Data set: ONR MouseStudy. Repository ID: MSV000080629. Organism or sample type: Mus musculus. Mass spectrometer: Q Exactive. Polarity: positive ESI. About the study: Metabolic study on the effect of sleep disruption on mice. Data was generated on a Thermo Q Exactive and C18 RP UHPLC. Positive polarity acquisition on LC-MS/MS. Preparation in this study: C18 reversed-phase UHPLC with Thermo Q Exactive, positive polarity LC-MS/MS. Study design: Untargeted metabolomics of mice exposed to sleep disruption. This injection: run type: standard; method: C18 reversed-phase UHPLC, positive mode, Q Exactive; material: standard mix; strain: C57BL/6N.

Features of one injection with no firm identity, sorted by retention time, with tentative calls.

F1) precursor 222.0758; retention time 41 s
* 58.066[8566] (C3H8N+ (loss of C8H4O4))
* 59.073[1009]
* 90.977[6137]
* 91.054[2214] (C7H7+ (loss of C4H5NO4))
* 118.041[423]
* 119.049[9561] (C8H7O+ (loss of C3H5NO3))
* 120.052[833]
* 135.044[2600] (C8H7O2+ (loss of C3H5NO2))
* 163.039[2683] (C9H7O3+ (loss of C2H5NO))
* 178.123[9999]
* 179.126[1120]
* 199.997[1003]
* 222.076[5042] (C11H12NO4+ precursor)
Which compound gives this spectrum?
Tentative composition C11H12NO4+. Estimated probability 0.59.

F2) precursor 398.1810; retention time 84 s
* 57.070[763] (C4H9+)
* 71.086[1354] (C5H11+)
* 85.029[765] (C4H5O2+)
* 101.060[681] (C5H9O2+)
* 129.055[1094] (C6H9O3+)
* 131.070[2483] (C6H11O3+)
* 192.102[9999] (C11H14NO2+)
* 193.106[779]
* 224.128[2374] (C12H18NO3+ (loss of C7H10O5))
* 244.097[3774]
* 262.144[2168] (C15H20NO3+ (loss of C4H8O5))
* 263.911[724]
* 288.088[819]
* 290.138[930] (C16H20NO4+ (loss of C3H8O4))
What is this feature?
Tentative composition C19H28NO8+. Estimated probability 0.75.

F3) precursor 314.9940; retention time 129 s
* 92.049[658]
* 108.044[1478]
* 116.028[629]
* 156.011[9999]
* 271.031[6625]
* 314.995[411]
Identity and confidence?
Small ions: 108.044 C6H6NO+, 92.049 C6H6N+. Formula: undetermined. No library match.

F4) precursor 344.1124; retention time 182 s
* 89.060[411] (C4H9O2+)
* 232.928[508]
* 298.070[1122] (C16H12NO5+ (loss of C2H6O))
* 316.081[9999] (C16H14NO6+ (loss of C2H4))
* 317.084[1538]
Best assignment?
Likely formula C18H17NO6 ([M+H]+, ion C18H18NO6+). Estimated probability 0.76.

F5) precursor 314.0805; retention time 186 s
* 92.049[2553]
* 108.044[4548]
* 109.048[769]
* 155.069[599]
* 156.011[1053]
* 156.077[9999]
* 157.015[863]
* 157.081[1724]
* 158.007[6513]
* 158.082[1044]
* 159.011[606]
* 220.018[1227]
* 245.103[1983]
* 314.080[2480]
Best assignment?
Small ions: 158.082 C7H12NO3+, 156.077 C6H10N3O2+, 108.044 C6H6NO+, 92.049 C6H6N+. Formula: undetermined. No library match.

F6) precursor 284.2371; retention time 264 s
* 58.066[498] (C3H8N+)
* 67.055[391] (C5H7+)
* 95.086[528] (C7H11+ (loss of C13H19N))
* 109.101[762] (C8H13+ (loss of C12H17N))
* 117.070[3720] (C9H9+ (loss of C11H21N))
* 129.070[598] (C10H9+ (loss of C10H21N))
* 131.086[415] (C10H11+ (loss of C10H19N))
* 143.086[3093] (C11H11+ (loss of C9H19N))
* 144.089[464]
* 157.101[921] (C12H13+ (loss of C8H17N))
* 171.117[621] (C13H15+ (loss of C7H15N))
* 197.132[787] (C15H17+ (loss of C5H13N))
* 266.117[1028]
* 284.237[9999] (C20H30N+ precursor)
Best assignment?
Likely formula C20H29N ([M+H]+, ion C20H30N+). Estimated probability 0.89.
Candidates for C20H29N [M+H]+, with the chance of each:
  CN(C)CCC=C1c2ccccc2CCC2CCCCC12: 28%
  none of these: 72%
